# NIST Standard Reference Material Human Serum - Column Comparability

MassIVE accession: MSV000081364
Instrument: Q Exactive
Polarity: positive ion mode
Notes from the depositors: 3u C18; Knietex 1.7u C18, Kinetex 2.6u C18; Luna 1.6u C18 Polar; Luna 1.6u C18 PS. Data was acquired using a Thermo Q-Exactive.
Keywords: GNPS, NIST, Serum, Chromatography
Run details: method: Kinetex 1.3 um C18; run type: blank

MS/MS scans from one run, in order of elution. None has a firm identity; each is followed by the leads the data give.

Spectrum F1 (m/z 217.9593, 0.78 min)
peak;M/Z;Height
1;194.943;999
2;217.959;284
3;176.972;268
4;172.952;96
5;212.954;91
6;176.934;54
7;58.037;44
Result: Likely inorganic or metal-containing ion.

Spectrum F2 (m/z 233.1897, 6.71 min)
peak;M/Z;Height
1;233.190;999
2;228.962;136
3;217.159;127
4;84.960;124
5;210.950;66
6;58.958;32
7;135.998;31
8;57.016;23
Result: Best ion formula, uncertain: C16H25O+. A better scan would help confirm this.

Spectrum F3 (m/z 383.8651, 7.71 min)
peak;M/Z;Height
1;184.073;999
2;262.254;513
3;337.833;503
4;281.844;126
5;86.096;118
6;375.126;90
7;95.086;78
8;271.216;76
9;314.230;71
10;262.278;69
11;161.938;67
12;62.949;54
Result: Unknown.
